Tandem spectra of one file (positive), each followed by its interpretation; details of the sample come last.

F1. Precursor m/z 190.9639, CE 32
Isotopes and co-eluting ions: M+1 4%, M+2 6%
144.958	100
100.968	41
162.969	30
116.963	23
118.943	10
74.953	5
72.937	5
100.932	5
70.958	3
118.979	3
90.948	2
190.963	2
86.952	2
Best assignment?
Reads as inorganic or metal-containing ion. RT 1.1 min.

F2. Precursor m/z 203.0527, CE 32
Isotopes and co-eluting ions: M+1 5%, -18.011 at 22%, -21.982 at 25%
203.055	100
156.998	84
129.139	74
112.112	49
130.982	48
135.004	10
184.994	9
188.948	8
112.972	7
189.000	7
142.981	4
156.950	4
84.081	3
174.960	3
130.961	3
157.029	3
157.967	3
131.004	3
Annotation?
No confident formula. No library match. RT 1.1 min.

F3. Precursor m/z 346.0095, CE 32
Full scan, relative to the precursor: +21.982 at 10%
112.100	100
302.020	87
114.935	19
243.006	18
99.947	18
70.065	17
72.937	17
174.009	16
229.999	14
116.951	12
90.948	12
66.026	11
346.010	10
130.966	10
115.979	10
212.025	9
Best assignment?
Likely iron adduct ion: FeC10H14N2O8+. RT 1.1 min.

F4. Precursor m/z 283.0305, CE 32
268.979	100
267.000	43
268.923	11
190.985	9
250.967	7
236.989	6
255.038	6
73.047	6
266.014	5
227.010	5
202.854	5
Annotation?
Reads as inorganic or metal-containing ion. The spectrum may be mixed. RT 1.1 min.

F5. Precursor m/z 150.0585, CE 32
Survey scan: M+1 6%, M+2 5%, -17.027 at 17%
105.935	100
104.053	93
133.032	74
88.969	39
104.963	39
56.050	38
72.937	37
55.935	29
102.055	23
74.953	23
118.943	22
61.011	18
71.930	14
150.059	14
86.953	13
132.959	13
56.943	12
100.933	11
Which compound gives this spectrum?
Neutral losses: NH3 to 133.032, CH2O2 to 104.053, CH4S to 102.055. Fragments: 133.032 C5H9O2S+, 104.053 C4H10NS+, 102.055 C4H8NO2+, 61.011 C2H5S+, 56.050 C3H6N+. Composition C5H12NO2S+; not identified further. Much of the strong signal is not assigned to this ion. RT 1.2 min.

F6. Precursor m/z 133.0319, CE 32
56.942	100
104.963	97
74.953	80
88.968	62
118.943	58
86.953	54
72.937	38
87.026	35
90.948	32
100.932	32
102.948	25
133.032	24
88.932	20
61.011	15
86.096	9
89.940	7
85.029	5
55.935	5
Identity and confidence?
Neutral losses: CH2O2 to 87.026. Composition C5H9O2S+; not identified further. This ion alone may not settle the call. Much of the strong signal is not assigned to this ion. The spectrum may be mixed. RT 1.2 min.

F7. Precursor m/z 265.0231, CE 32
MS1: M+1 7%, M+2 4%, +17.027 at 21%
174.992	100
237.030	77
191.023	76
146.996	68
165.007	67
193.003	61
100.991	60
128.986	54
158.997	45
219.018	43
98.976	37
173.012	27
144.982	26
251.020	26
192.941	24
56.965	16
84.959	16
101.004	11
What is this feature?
Likely calcium adduct ion: CaC7H13O8+. RT 1.2 min.

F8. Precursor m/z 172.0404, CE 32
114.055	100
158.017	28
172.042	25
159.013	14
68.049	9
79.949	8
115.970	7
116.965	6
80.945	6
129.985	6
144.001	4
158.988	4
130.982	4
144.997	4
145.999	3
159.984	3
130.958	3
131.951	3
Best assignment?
No confident formula. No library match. The spectrum may be mixed. RT 1.2 min.

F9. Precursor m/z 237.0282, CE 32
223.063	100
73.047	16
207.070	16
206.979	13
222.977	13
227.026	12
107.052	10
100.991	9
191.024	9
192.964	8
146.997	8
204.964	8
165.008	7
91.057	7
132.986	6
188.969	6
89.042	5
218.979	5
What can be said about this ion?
Likely calcium adduct ion: CaC7H12NO4Na+. The spectrum may be mixed. RT 1.2 min.

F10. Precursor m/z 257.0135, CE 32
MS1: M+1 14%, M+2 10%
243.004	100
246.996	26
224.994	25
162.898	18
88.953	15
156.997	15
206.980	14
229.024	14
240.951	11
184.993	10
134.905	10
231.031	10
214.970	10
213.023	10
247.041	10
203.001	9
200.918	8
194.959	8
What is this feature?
No confident formula. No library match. RT 1.2 min.

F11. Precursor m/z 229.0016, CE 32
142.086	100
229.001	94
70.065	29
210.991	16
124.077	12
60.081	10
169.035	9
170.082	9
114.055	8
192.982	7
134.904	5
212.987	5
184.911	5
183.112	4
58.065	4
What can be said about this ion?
No confident formula. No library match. The spectrum may be mixed. RT 1.2 min.

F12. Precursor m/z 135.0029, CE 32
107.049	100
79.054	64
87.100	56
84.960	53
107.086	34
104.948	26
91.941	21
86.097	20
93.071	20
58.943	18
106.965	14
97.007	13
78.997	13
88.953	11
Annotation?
No confident formula. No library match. The spectrum may be mixed. RT 1.2 min.

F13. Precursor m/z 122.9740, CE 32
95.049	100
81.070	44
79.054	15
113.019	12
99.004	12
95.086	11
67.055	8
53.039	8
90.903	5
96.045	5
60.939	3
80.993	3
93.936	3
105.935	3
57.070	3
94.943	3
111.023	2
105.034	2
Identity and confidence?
No confident formula. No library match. The spectrum may be mixed. RT 1.2 min.

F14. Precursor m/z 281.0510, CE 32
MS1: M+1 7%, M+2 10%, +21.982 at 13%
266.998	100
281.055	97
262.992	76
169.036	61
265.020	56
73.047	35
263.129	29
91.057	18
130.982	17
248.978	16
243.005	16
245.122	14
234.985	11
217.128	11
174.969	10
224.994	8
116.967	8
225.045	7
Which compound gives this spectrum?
Reads as siloxane background ion. This scan alone may not settle the call. RT 1.2 min.

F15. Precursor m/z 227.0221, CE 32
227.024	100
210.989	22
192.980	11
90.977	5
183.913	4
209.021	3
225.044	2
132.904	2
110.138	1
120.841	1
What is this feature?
Reads as inorganic or metal-containing ion. RT 1.2 min.

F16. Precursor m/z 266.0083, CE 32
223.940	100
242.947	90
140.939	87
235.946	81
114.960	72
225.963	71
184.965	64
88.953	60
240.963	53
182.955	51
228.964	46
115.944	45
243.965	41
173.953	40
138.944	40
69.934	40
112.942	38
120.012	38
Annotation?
Reads as inorganic or metal-containing ion. RT 1.2 min.

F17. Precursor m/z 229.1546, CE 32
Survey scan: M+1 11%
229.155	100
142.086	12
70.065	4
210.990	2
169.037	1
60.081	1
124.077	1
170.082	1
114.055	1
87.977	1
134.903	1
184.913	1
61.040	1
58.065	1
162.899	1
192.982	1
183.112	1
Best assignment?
Fragments: 142.086 C7H12NO2+, 70.065 C4H8N+. [M]+ of C11H21N2O3; best candidate, uncertain: Tmap, CC(C(=O)N1CCCC1C(=O)[O-])[N+](C)(C)C. RT 1.2 min.
Candidates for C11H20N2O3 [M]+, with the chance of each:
  Tmap, CC(C(=O)N1CCCC1C(=O)[O-])[N+](C)(C)C: 0.68
  none of these: 0.32

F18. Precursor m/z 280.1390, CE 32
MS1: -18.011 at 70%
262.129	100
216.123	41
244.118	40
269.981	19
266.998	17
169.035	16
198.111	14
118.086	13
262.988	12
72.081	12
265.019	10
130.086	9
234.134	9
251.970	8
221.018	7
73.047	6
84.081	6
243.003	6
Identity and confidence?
Neutral losses: H2O to 262.129, 2 H2O to 244.118, CH2O2 + H2O to 216.123, C6H10O5 to 118.086. Assigned ions: 262.129 C11H20NO6+, 244.118 C11H18NO5+, 216.123 C10H18NO4+. [M+H]+ of C11H21NO7; a weak lead is CC(C)C(NC(C=O)C(O)C(O)C(O)CO)C(=O)O or something close to it. Class: Carboxylic acids and derivatives. RT 1.2 min.
Candidates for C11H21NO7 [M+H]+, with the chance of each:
  CC(C)C(NC(C=O)C(O)C(O)C(O)CO)C(=O)O: 0.41
  N-(1-deoxy-fructopyranos-1-yl)-valine betaine, CC(C)C(NCC1(O)OCC(O)C(O)C1O)C(=O)O: 0.07
  CC(C)C(N)C(=O)OCC1(O)OC(CO)C(O)C1O: 0.05
  none of these: 0.47

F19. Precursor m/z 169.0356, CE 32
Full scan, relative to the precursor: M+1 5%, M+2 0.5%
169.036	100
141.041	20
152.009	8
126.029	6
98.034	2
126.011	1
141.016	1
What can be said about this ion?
Neutral losses: NH3 to 152.009, CO to 141.041, HNCO to 126.029. Assigned ions: 141.041 C4H5N4O2+, 126.029 C4H4N3O2+, 98.034 C3H4N3O+. [M+H]+ of C5H4N4O3, probably Uric acid, O=c1[nH]c(=O)c2[nH]c(O)nc2[nH]1. Class: Imidazopyrimidines. RT 1.2 min.
Candidates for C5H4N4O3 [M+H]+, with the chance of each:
  Uric acid, O=c1[nH]c(=O)c2[nH]c(O)nc2[nH]1: 0.89
  2,4-dihydro-1H-pyrazolo[4,3-d]pyrimidine-3,5,7-trione, O=c1[nH]c(=O)c2[nH][nH]c(=O)c2[nH]1: 0.04
  none of these: 0.07

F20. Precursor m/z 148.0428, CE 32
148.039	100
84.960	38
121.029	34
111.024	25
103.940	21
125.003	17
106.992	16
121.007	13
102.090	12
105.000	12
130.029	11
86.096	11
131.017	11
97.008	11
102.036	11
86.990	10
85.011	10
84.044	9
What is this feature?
By mass alone: 84.044 C4H6NO+. Possible markers: 84.044 (glutamate or glutamine fragment). No confident formula. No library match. The spectrum may be mixed. RT 1.2 min.

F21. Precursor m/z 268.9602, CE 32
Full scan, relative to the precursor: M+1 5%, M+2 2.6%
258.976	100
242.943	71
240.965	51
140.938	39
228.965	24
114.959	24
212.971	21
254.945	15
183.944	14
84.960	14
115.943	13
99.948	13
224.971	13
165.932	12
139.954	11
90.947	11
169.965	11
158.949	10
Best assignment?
Reads as inorganic or metal-containing ion. RT 1.2 min.

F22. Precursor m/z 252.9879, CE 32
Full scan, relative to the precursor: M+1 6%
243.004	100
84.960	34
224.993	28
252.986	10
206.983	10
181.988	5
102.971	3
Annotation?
Likely calcium adduct ion: CaC6H5N4O5+. RT 1.2 min.

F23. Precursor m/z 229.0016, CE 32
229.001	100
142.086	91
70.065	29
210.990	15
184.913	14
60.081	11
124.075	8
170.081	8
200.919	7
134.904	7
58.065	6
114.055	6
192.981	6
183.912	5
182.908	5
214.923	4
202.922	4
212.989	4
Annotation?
No confident formula. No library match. The spectrum may be mixed. RT 1.2 min.

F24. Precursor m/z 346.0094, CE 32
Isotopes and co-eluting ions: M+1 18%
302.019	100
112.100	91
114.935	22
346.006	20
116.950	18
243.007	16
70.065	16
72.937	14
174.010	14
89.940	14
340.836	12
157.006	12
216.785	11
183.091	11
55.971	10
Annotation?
Likely iron adduct ion: FeC10H14N2O8+. RT 1.2 min.

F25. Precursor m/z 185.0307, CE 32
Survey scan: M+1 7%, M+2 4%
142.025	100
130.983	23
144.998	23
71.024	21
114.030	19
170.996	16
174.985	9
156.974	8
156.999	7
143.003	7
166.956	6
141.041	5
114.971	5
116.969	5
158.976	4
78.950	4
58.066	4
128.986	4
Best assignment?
Neutral losses: HNCO to 142.025. Ion C5H5N4O4+, likely [M+H]+ of C5H4N4O4; structure open. This scan alone may not settle the call. RT 1.2 min.
Candidates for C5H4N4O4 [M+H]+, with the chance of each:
  1,3,6,8-Tetraazaspiro[4.4]nonane-2,4,7,9-tetrone, O=C1NC(=O)C2(N1)NC(=O)NC2=O: 0.17
  5-Hydroxyisourate, O=C1N=C(O)C2(O)NC(O)=NC2=N1: 0.13
  4-hydroxy-3,9-dihydropurine-2,6,8-trione, O=C1N=C2C(=O)NC(=O)NC2(O)N1: 0.06
  O=C1NC(=O)C23NC(=O)NC2(N1)O3: 0.04
  none of these: 0.60

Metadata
Sample origin: Homo sapiens
MS platform: Thermo Q Exactive HF-X Orbitrap
Run type: standard
Material: NIST SRM 1950 blood plasma
This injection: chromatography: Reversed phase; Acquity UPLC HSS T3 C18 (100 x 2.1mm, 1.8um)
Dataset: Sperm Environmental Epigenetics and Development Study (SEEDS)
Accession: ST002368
